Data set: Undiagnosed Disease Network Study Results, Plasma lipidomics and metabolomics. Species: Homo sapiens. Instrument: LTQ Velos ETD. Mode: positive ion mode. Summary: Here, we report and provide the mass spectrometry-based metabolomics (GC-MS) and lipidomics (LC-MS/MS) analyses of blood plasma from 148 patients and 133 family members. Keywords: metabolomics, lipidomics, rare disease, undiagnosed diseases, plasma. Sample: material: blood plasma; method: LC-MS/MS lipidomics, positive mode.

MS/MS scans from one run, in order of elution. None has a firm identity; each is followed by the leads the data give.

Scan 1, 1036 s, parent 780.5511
184.0435 100
720.5092 36 C42H73O7P+•
721.5156 14
ID: Ion formula probably C44H79NO8P+. Class: Glycerophospholipids.

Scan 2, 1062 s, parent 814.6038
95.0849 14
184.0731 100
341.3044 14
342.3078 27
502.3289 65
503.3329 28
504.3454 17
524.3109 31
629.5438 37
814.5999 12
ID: Low-mass fragments fit 95.0849 C7H11+. No confident formula. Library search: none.

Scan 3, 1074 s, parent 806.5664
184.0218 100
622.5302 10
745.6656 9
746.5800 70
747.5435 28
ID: Ion formula probably C46H81NO8P+. A better scan would help confirm this.

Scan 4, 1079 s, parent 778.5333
146.9816 61 C2H5NaO4P+
184.0730 7
463.2212 5 C23H37NaO6P+
573.4863 28
595.4688 100
719.4610 20 C39H69NaO8P+ (C3H9N lost)
778.5337 6 C42H78NNaO8P+ precursor
ID: Ion formula probably C42H78NNaO8P+. Class: Glycerophospholipids.

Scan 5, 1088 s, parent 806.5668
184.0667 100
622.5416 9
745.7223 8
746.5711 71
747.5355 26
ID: Ion formula probably C46H81NO8P+. A better scan would help confirm this.

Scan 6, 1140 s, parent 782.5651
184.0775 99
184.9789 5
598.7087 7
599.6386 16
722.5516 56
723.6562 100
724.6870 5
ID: Composition C44H81NO8P+; not identified further. Some main peaks are unassigned, so the spectrum may be mixed.

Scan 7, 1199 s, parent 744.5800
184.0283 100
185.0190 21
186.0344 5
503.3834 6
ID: Ion formula probably C42H81NO7P+. The selected precursor is its M+2 isotope peak.

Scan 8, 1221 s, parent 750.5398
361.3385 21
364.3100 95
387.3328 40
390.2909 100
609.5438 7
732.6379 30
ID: Composition C43H77NO7P+; not identified further. Class: Glycerophospholipids. A better scan would help confirm this.

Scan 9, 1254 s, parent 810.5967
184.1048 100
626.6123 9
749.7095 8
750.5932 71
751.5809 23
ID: Ion formula probably C46H85NO8P+.

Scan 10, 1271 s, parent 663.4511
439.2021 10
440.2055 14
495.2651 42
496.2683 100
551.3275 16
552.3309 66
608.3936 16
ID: Likely Tris(2,4-di-tert-butylphenyl)phosphate, CC(C)(C)c1ccc(OP(=O)(Oc2ccc(C(C)(C)C)cc2C(C)(C)C)Oc2ccc(C(C)(C)C)cc2C(C)(C)C)c(C(C)(C)C)c1 (C42H63O4P, [M+H]+).

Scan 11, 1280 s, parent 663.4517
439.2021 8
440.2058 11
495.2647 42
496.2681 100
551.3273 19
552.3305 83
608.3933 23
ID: Likely Tris(2,4-di-tert-butylphenyl)phosphate, CC(C)(C)c1ccc(OP(=O)(Oc2ccc(C(C)(C)C)cc2C(C)(C)C)Oc2ccc(C(C)(C)C)cc2C(C)(C)C)c(C(C)(C)C)c1 (C42H63O4P, [M+H]+). Some main peaks are unassigned, so the spectrum may be mixed.

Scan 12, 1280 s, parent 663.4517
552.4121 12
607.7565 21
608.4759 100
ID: Composition C42H64O4P+; not identified further. A better scan would help confirm this.

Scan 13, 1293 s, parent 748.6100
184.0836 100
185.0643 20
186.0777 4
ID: Ion formula probably C42H85NO7P+. The selected precursor is its M+2 isotope peak.

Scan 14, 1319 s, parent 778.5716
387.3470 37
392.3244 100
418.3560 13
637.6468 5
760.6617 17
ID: Ion formula probably C45H81NO7P+. A better scan would help confirm this. Some main peaks are unassigned, so the spectrum may be mixed.

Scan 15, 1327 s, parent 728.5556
337.3198 21
392.3510 100 C25H46NO2+
710.6202 14
ID: Composition C41H79NO7P+; not identified further. Class: Glycerophospholipids. A better scan would help confirm this.
